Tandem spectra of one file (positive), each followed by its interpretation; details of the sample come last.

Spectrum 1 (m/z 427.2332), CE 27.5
> 69.0343 [12%] "C4H5O+"
> 85.0291 [19%] "C4H5O2+"
> 95.0861 [16%] "C7H11+"
> 131.0857 [13%] "C10H11+"
> 145.1013 [18%] "C11H13+"
> 159.1169 [17%] "C12H15+"
> 201.1638 [15%] "C15H21+"
> 229.1588 [24%] "C16H21O+"
> 247.1695 [27%] "C16H23O2+"
> 427.2336 [100%] "C22H35O8+ precursor"
Call: Likely formula C22H34O8 ([M+H]+, ion C22H35O8+).
Structure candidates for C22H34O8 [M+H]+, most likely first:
- CC1=CCC(OC2OC(CO)C(O)C(O)C2O)C(C)=CC2(C)OC(=O)C(C)C2CC1: 15%
- none of these: 85%

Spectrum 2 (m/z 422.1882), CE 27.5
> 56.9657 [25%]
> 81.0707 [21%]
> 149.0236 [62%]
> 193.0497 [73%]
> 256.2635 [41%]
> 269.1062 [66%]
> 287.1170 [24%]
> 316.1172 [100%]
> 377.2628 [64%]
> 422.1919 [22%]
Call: Small ions: 81.0707 C6H9+.

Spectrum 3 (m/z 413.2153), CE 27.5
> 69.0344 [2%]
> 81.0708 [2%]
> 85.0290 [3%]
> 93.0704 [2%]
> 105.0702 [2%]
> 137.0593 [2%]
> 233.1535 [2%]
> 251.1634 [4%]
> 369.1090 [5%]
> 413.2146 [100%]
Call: Precursor loses C6H10O5 to 251.1634. Small ions: 105.0702 C8H9+, 93.0704 C7H9+, 85.0290 C4H5O2+.

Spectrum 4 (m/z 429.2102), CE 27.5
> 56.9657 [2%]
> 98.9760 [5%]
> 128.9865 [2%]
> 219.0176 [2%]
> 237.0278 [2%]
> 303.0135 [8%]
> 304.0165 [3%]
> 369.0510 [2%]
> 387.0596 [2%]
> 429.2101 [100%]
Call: Unknown.

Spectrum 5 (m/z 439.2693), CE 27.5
> 67.0551 [77%] "C5H7+"
> 81.0342 [23%] "C5H5O+"
> 81.0706 [26%] "C6H9+"
> 109.1016 [54%] "C8H13+"
> 119.0859 [23%] "C9H11+"
> 189.1639 [29%] "C14H21+"
> 207.1745 [46%] "C14H23O+"
> 211.1329 [29%] "C12H19O3+"
> 217.1225 [100%] "C14H17O2+"
> 439.2683 [60%] "C24H39O7+ precursor"
Call: Likely formula C24H38O7 ([M+H]+, ion C24H39O7+).

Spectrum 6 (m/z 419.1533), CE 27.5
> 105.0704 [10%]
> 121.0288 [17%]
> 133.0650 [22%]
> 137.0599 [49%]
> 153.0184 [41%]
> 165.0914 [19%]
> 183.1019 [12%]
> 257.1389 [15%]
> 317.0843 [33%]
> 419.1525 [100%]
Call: Tentative formulas, best first: C22H27O6S+ 0.25; C16H28NaO11+ 0.16. Small ions: 105.0704 C8H9+.

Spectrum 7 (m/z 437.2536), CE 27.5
> 55.0551 [19%] "C4H7+"
> 67.0551 [100%] "C5H7+"
> 79.0550 [18%] "C6H7+"
> 81.0706 [27%] "C6H9+"
> 91.0548 [19%] "C7H7+"
> 93.0704 [24%] "C7H9+"
> 109.1016 [69%] "C8H13+"
> 163.1119 [20%] "C11H15O+"
> 173.1176 [20%] "C9H17O3+"
> 437.2535 [62%] "C24H37O7+ precursor"
Call: Tentative composition C24H37O7+.

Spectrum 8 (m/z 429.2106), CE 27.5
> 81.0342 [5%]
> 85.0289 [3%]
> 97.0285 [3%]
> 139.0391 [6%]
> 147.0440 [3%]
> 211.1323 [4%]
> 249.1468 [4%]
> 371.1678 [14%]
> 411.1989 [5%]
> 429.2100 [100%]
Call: Precursor loses C6H12O6 to 249.1468. Small ions: 139.0391 C7H7O3+, 97.0285 C5H5O2+, 85.0289 C4H5O2+, 81.0342 C5H5O+.

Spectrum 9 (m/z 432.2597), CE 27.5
> 69.0707 [15%] "C5H9+"
> 85.0292 [24%] "C4H5O2+"
> 123.0809 [100%] "C8H11O+"
> 124.0763 [29%] "C7H10NO+"
> 127.0390 [22%] "C6H7O3+"
> 181.1221 [17%] "C11H17O2+"
> 184.0970 [22%] "C9H14NO3+"
> 225.1491 [34%] "C13H21O3+"
> 252.1604 [16%] "C14H22NO3+"
> 270.1700 [20%] "C14H24NO4+"
Call: Tentative composition C21H38NO8+.

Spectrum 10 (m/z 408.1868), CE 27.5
> 85.0292 [3%]
> 149.0602 [2%]
> 167.0706 [100%] "C9H11O3+"
> 181.0862 [3%]
> 193.0864 [4%] "C11H13O3+"
> 211.0967 [16%] "C11H15O4+"
> 229.1073 [15%] "C11H17O5+"
Call: [M+NH4]+ of C17H26O10; a weak lead is COc1cc(CC(O)CO)cc(OC)c1OC1OC(CO)C(O)C(O)C1O or something close to it.
Structure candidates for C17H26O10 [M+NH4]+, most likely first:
- COc1cc(CC(O)CO)cc(OC)c1OC1OC(CO)C(O)C(O)C1O: 52%
- Todatriol glucoside, COc1cc(CC(O)COC2OC(CO)C(O)C(O)C2O)cc(O)c1OC: 10%
- COc1cc(CC(O)COC2OC(CO)C(O)C(O)C2O)cc(OC)c1O: 6%
- none of these: 32%

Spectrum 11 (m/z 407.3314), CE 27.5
> 81.0707 [9%] "C6H9+"
> 95.0862 [13%] "C7H11+"
> 105.0704 [7%] "C8H9+"
> 119.0859 [10%] "C9H11+"
> 133.0651 [7%] "C9H9O+"
> 161.1328 [7%] "C12H17+"
> 175.1121 [9%] "C12H15O+"
> 203.1434 [9%] "C14H19O+"
> 217.1592 [17%] "C15H21O+"
> 407.3313 [100%] "C29H43O+ precursor"
Call: Tentative composition C29H43O+.

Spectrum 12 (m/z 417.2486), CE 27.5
> 81.0705 [12%] "C6H9+"
> 105.0702 [16%] "C8H9+"
> 133.1014 [29%] "C10H13+"
> 167.0705 [100%] "C9H11O3+"
> 167.1430 [19%] "C11H19O+"
> 173.0597 [15%] "C11H9O2+"
> 181.0496 [49%] "C9H9O4+"
> 191.0710 [15%] "C11H11O3+"
> 219.1747 [19%] "C15H23O+"
> 387.1446 [14%]
Call: Likely formula C21H36O8 ([M+H]+, ion C21H37O8+).

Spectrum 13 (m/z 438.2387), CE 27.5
> 72.0816 [6%] "C4H10N+"
> 91.0548 [5%] "C7H7+"
> 111.0445 [7%] "C6H7O2+"
> 119.0495 [18%] "C8H7O+"
> 124.0396 [6%] "C6H6NO2+"
> 147.0441 [100%] "C9H7O2+"
> 171.0653 [12%] "C8H11O4+"
> 204.1021 [45%] "C12H14NO2+"
> 292.2021 [8%] "C16H26N3O2+"
> 438.2391 [69%] "C25H32N3O4+ precursor"
Call: Tentatively Dicoumaroyl Spermidine, O=C(C=Cc1ccc(O)cc1)NCCCCNCCCNC(=O)C=Cc1ccc(O)cc1 (C25H31N3O4, [M+H]+).
Structure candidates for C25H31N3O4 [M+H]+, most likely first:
- Dicoumaroyl Spermidine, O=C(C=Cc1ccc(O)cc1)NCCCCNCCCNC(=O)C=Cc1ccc(O)cc1: 51%
- O=C1CC(c2ccc(O)cc2)NCCCN(C(=O)C=Cc2ccc(O)cc2)CCCCN1: 9%
- O=C1CC(c2ccc(O)cc2)NCCCCN(C(=O)C=Cc2ccc(O)cc2)CCCN1 (in silico): 3%
- none of these: 37%

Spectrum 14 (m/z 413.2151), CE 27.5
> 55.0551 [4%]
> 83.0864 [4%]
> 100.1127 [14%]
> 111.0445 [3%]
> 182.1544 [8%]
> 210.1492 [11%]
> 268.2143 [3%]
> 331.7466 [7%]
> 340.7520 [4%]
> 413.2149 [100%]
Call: Small ions: 111.0445 C6H7O2+, 100.1127 C6H14N+.

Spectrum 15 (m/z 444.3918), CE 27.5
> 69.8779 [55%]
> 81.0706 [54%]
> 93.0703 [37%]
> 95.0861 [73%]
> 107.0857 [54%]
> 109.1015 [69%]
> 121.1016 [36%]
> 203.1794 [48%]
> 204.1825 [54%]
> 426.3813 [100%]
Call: Precursor loses H2O to 426.3813. Small ions: 121.1016 C9H13+, 109.1015 C8H13+, 107.0857 C8H11+, 95.0861 C7H11+, 93.0703 C7H9+, 81.0706 C6H9+.

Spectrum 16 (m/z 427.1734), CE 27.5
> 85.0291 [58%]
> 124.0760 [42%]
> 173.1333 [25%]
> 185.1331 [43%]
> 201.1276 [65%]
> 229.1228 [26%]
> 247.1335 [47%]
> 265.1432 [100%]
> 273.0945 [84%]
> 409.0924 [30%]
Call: Small ions: 173.1333 C13H17+, 124.0760 C7H10NO+, 85.0291 C4H5O2+.

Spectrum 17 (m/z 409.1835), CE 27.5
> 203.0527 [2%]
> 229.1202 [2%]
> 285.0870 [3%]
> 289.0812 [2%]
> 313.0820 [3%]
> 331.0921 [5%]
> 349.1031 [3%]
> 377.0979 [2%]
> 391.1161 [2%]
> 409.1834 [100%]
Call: Precursor loses C6H12O6 to 229.1202.

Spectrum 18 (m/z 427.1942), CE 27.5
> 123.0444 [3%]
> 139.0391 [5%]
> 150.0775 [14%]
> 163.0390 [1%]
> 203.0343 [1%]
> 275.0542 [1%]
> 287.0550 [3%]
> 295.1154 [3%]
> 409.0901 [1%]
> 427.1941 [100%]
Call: Small ions: 150.0775 C6H8N5+, 139.0391 C7H7O3+, 123.0444 C7H7O2+.

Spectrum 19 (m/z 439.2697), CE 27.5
> 67.0551 [100%] "C5H7+"
> 81.0706 [45%] "C6H9+"
> 93.0705 [27%] "C7H9+"
> 95.0862 [40%] "C7H11+"
> 105.0704 [28%] "C8H9+"
> 109.1017 [75%] "C8H13+"
> 119.0859 [37%] "C9H11+"
> 193.1228 [29%] "C12H17O2+"
> 211.1330 [35%] "C12H19O3+"
> 439.2690 [81%] "C24H39O7+ precursor"
Call: Likely formula C24H38O7 ([M+H]+, ion C24H39O7+).

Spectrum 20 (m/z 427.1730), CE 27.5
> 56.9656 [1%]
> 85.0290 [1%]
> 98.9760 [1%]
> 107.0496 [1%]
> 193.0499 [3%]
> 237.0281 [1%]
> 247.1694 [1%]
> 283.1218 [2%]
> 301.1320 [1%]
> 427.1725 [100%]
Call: Small ions: 107.0496 C7H7O+, 85.0290 C4H5O2+.

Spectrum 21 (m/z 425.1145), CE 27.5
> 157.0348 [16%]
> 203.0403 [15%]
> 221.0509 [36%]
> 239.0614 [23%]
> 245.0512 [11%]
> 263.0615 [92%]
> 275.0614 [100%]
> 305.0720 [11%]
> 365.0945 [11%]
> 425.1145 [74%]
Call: Tentative formulas, best first: C20H22N2NaO5S+ 0.12. Precursor loses C2H4O2 to 365.0945, C6H10O5 to 263.0615, C6H12O6 to 245.0512.

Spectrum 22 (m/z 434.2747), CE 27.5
> 70.0659 [8%]
> 107.0861 [8%] "C8H11+"
> 121.1014 [32%] "C9H13+"
> 147.1163 [8%] "C11H15+"
> 173.1325 [12%] "C13H17+"
> 191.1433 [24%] "C13H19O+"
> 209.1538 [22%] "C13H21O2+"
> 227.1644 [100%] "C13H23O3+"
> 303.0502 [21%]
> 434.2750 [52%] "C21H40NO8+ precursor"
Call: Likely formula C21H36O8 ([M+NH4]+, ion C21H40NO8+).

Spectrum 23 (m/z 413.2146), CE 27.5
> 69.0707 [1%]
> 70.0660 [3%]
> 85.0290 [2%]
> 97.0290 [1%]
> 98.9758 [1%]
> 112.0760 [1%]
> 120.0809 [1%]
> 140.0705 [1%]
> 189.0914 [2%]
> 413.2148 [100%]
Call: Small ions: 120.0809 C8H10N+, 112.0760 C6H10NO+, 97.0290 C5H5O2+, 85.0290 C4H5O2+. Often a marker: 120.0809 (phenylalanine immonium); isomers are possible.

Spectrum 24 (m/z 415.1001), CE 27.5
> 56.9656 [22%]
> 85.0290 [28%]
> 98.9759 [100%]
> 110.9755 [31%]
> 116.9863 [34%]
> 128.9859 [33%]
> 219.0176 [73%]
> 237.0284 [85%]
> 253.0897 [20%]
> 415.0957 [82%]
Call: Likely calcium adduct ion: CaC12H25NO12+.

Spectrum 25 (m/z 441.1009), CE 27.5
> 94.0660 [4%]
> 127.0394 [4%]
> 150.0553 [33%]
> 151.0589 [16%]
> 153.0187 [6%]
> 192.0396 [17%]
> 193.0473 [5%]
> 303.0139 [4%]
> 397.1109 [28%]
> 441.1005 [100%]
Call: Precursor loses CO2 to 397.1109. Small ions: 127.0394 C6H7O3+.

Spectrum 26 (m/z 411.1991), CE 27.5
> 85.0291 [2%] "C4H5O2+"
> 93.0705 [1%] "C7H9+"
> 97.0290 [1%] "C5H5O2+"
> 98.9762 [2%]
> 105.0704 [1%] "C8H9+"
> 163.0392 [1%] "C9H7O3+"
> 214.0852 [2%]
> 273.0948 [2%] "C10H18NaO7+"
> 280.1072 [5%]
> 411.1992 [100%] "C19H32NaO8+ precursor"
Call: Tentative composition C19H32NaO8+.

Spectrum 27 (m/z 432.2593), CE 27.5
> 85.0289 [25%] "C4H5O2+"
> 165.1276 [100%] "C11H17O+"
> 195.0558 [19%]
> 207.1383 [69%] "C13H19O2+"
> 225.0659 [28%]
> 271.0658 [19%]
> 285.0872 [27%]
> 295.0710 [20%]
> 372.1201 [23%]
> 414.1291 [28%]
Call: Tentative composition C21H38NO8+.

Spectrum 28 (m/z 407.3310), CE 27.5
> 81.0706 [9%] "C6H9+"
> 95.0861 [14%] "C7H11+"
> 105.0705 [8%] "C8H9+"
> 107.0860 [7%] "C8H11+"
> 119.0859 [9%] "C9H11+"
> 175.1119 [10%] "C12H15O+"
> 189.1275 [7%] "C13H17O+"
> 203.1432 [10%] "C14H19O+"
> 217.1588 [17%] "C15H21O+"
> 407.3308 [100%] "C29H43O+ precursor"
Call: Tentative composition C29H43O+.

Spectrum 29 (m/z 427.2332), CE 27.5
> 55.0552 [16%] "C4H7+"
> 69.0343 [19%] "C4H5O+"
> 83.0499 [18%] "C5H7O+"
> 85.0292 [42%] "C4H5O2+"
> 95.0497 [24%] "C6H7O+"
> 107.0861 [13%] "C8H11+"
> 165.1276 [58%] "C11H17O+"
> 247.1695 [33%] "C16H23O2+"
> 265.1801 [100%] "C16H25O3+"
> 427.2324 [25%] "C22H35O8+ precursor"
Call: Likely formula C22H34O8 ([M+H]+, ion C22H35O8+).

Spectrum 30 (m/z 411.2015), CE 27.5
> 93.0705 [100%] "C7H9+"
> 107.0860 [39%] "C8H11+"
> 119.0859 [38%] "C9H11+"
> 121.0651 [74%] "C8H9O+"
> 121.1014 [65%] "C9H13+"
> 163.1482 [39%] "C12H19+"
> 231.1382 [63%] "C15H19O2+"
> 249.1484 [51%] "C15H21O3+"
> 267.1591 [88%] "C15H23O4+"
> 411.1994 [36%] "C21H31O8+ precursor"
Call: Tentative composition C21H31O8+.

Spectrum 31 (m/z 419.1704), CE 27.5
> 107.0496 [19%] "C7H7O+"
> 167.0704 [70%] "C9H11O3+"
> 181.0503 [15%] "C9H9O4+"
> 208.0521 [14%] "C14H8O2+•"
> 217.0863 [18%] "C13H13O3+"
> 269.0807 [25%] "C16H13O4+"
> 315.0862 [76%] "C17H15O6+"
> 330.1097 [100%] "C18H18O6+•"
> 383.1493 [19%] "C22H23O6+ (loss of 2 H2O)"
> 401.1593 [15%] "C22H25O7+ (loss of H2O)"
Call: [M+H]+ of C22H26O8; probably syringaresinol, COc1cc(C2OCC3C(c4cc(OC)c(O)c(OC)c4)OCC23)cc(OC)c1O or a near isomer.
Structure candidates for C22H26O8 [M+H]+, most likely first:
- syringaresinol, COc1cc(C2OCC3C(c4cc(OC)c(O)c(OC)c4)OCC23)cc(OC)c1O: 48%
- none of these: 52%

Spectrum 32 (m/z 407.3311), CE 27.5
> 81.0706 [32%] "C6H9+"
> 93.0705 [19%] "C7H9+"
> 95.0861 [50%] "C7H11+"
> 105.0703 [20%] "C8H9+"
> 107.0859 [26%] "C8H11+"
> 109.1016 [20%] "C8H13+"
> 119.0859 [22%] "C9H11+"
> 167.0706 [31%]
> 269.1901 [23%] "C19H25O+"
> 407.3310 [100%] "C29H43O+ precursor"
Call: Tentative composition C29H43O+.

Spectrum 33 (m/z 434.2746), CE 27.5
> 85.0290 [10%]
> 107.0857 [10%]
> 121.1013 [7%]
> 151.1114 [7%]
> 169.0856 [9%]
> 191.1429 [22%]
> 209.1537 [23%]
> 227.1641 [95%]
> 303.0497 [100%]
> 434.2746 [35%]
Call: Small ions: 121.1013 C9H13+, 107.0857 C8H11+, 85.0290 C4H5O2+.

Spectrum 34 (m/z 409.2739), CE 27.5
> 81.0706 [44%] "C6H9+"
> 93.0704 [50%] "C7H9+"
> 95.0498 [43%] "C6H7O+"
> 95.0861 [40%] "C7H11+"
> 105.0704 [100%] "C8H9+"
> 119.0859 [66%] "C9H11+"
> 145.1013 [36%] "C11H13+"
> 147.1169 [44%] "C11H15+"
> 221.1538 [60%] "C14H21O2+"
> 409.2728 [38%] "C27H37O3+ precursor"
Call: Likely formula C27H36O3 ([M+H]+, ion C27H37O3+).
Structure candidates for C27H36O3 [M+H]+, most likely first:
- Apo-10'-violaxanthal, CC(C=CC=O)=CC=CC=C(C)C=CC=C(C)C=CC12OC1(C)CC(O)CC2(C)C: 23%
- CC(C=CC=O)=CC=CC=C(C)C=CC=C(C)C1C=C2C(C)(C)CC(O)CC2(C)O1 (in silico): 5%
- CC(=O)CCCC(C)(C)C(=O)C=CC(C)=CC=CC(C)=CC=CC=C(C)C=CC=O: 3%
- none of these: 69%

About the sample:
Species named by the depositors: Camellia sinensis
Acquired on: Q Exactive
Project: Reference metabolome of Camellia sinensis, several tissues, redundant spectra removed
